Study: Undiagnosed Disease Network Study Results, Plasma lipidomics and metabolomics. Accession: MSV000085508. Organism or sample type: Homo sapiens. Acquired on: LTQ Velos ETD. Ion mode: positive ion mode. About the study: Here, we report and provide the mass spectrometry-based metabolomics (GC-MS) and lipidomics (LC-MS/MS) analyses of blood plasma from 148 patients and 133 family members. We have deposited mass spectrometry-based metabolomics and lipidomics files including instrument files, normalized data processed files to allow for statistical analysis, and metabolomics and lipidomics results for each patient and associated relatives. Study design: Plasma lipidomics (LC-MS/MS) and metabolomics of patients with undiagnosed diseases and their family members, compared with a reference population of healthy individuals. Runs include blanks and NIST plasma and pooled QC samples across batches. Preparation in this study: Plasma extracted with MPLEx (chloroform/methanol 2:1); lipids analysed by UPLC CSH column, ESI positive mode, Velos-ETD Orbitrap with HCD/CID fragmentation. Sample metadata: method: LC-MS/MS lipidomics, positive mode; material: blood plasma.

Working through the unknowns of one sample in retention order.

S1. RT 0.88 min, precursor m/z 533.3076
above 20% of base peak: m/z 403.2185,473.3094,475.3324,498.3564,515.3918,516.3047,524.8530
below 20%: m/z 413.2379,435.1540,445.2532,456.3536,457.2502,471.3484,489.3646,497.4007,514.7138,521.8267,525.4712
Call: Tentative composition C28H46NaO8+. A better scan would help confirm this. Much of the strong signal is not assigned to this ion.

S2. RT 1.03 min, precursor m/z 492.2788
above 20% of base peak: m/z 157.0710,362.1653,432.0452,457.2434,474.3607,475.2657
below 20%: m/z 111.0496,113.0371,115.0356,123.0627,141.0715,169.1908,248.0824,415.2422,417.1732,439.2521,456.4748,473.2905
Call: Composition C23H42NO10+; not identified further. A better scan would help confirm this. Much of the strong signal is not assigned to this ion.

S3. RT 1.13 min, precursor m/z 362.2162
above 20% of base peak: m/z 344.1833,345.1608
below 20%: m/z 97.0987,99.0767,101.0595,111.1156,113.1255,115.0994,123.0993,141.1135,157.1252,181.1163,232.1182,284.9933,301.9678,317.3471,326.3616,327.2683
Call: Composition C17H32NO7+; not identified further. A better scan would help confirm this. Much of the strong signal is not assigned to this ion.

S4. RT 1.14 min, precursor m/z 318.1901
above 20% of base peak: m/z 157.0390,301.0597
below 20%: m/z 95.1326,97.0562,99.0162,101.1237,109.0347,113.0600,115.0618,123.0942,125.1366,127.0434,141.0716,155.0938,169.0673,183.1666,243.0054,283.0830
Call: Composition C15H28NO6+; not identified further. A better scan would help confirm this. Much of the strong signal is not assigned to this ion.

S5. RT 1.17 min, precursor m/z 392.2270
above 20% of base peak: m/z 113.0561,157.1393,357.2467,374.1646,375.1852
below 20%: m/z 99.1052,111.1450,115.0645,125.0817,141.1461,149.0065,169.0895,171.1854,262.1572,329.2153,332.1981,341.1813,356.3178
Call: Low-mass fragments fit 171.1854 C10H23N2+, 125.0817 C5H9N4+. Formula: undetermined. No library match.

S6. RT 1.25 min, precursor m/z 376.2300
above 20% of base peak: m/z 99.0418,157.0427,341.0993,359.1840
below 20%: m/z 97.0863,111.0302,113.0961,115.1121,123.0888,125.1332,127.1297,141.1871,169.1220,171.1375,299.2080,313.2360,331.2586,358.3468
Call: Low-mass fragments fit 171.1375 C10H19O2+, 169.1220 C10H17O2+, 115.1121 C7H15O+, 113.0961 C7H13O+. Formula: undetermined. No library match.

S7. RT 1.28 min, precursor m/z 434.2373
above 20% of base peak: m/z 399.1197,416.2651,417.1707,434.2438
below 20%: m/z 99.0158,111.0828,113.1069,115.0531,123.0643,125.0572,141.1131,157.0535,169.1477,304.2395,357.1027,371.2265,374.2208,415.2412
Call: Tentative composition C20H36NO9+. A better scan would help confirm this. Much of the strong signal is not assigned to this ion.

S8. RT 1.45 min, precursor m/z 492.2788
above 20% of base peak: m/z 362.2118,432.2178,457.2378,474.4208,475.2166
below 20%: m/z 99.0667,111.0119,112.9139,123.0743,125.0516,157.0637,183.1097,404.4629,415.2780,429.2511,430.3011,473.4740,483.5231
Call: Tentative composition C24H38N5O6+. A better scan would help confirm this.

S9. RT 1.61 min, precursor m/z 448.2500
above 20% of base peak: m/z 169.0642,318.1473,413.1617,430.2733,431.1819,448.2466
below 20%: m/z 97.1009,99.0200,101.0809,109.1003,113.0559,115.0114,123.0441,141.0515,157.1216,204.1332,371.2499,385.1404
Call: Low-mass fragments fit 123.0441 C7H7O2+, 109.1003 C8H13+, 97.1009 C7H13+. Formula: undetermined. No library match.

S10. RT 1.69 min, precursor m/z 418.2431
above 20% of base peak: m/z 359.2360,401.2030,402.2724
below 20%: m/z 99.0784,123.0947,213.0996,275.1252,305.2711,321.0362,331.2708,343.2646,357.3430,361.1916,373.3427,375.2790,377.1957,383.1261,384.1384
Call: Tentative composition C20H36NO8+. A better scan would help confirm this.

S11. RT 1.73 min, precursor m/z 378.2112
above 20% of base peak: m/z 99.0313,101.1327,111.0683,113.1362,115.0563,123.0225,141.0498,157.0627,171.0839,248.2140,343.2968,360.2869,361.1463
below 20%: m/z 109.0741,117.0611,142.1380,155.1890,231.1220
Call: Low-mass fragments fit 101.1327 C7H17+. Formula: undetermined. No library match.

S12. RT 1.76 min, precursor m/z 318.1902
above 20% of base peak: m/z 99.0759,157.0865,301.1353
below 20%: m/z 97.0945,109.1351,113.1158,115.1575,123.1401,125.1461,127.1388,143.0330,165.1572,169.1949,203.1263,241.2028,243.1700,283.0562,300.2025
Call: Composition C15H28NO6+; not identified further. A better scan would help confirm this. Much of the strong signal is not assigned to this ion.

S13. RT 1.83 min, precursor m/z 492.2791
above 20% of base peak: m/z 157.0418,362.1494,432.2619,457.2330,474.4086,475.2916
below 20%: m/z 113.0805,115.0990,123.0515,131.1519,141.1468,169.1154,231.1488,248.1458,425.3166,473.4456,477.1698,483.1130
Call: Composition C23H42NO10+; not identified further. A better scan would help confirm this.

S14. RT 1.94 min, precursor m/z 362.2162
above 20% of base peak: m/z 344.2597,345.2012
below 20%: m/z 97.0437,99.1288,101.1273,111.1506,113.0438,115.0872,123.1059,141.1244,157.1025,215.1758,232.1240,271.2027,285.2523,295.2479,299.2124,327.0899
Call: Composition C17H32NO7+; not identified further. A better scan would help confirm this. Much of the strong signal is not assigned to this ion.

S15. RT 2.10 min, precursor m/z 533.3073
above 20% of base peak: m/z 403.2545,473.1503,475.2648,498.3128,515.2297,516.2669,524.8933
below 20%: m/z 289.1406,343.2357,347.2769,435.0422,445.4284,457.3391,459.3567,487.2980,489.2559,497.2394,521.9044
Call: Tentative composition C30H45O8+. A better scan would help confirm this.

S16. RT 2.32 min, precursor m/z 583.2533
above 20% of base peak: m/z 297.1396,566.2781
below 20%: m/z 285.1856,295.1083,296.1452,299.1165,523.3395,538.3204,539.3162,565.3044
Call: Composition C33H35N4O6+; not identified further. A better scan would help confirm this.

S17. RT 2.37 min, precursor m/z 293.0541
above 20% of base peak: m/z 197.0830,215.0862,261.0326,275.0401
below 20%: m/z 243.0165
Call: Reads as inorganic or metal-containing ion. A better scan would help confirm this.

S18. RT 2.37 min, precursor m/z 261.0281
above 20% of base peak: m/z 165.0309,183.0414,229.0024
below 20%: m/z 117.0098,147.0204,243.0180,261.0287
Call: Reads as metal adduct ion.

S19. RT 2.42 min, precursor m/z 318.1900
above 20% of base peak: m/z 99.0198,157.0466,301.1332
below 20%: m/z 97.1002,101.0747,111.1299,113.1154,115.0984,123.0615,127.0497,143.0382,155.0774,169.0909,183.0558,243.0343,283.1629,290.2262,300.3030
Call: Composition C15H28NO6+; not identified further. A better scan would help confirm this. Much of the strong signal is not assigned to this ion.

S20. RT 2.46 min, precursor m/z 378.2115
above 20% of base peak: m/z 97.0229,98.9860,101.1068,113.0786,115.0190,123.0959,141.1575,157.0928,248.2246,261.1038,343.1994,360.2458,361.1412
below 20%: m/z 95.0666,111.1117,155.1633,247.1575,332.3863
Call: Low-mass fragments fit 101.1068 C5H13N2+. Formula: undetermined. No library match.

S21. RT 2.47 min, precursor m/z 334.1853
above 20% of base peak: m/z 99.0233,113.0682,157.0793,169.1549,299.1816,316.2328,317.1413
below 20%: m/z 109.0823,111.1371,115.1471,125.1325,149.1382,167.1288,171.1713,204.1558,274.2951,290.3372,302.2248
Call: Low-mass fragments fit 167.1288 C8H15N4+, 125.1325 C9H17+. Formula: undetermined. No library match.

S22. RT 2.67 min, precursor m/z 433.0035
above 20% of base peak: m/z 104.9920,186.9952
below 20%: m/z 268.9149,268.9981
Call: Probably not a sample metabolite as such: salt cluster ion, C10H15O10Na6+.

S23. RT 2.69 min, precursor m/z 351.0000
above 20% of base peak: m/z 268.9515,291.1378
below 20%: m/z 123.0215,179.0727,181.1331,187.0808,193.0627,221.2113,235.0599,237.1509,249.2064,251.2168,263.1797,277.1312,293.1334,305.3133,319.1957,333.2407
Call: Probably not a sample metabolite as such: salt cluster ion, C8H12O8Na5+. A better scan would help confirm this.

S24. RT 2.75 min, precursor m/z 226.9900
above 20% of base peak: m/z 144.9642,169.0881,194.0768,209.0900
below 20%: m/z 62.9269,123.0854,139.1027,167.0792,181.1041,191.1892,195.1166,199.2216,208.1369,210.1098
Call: Reads as inorganic or metal-containing ion. A better scan would help confirm this.

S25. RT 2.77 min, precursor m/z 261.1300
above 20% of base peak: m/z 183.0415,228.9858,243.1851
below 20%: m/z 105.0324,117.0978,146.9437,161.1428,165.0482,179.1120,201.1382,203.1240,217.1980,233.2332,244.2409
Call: Composition C10H22NaO6+; not identified further. Another ion of the same compound would help confirm this.
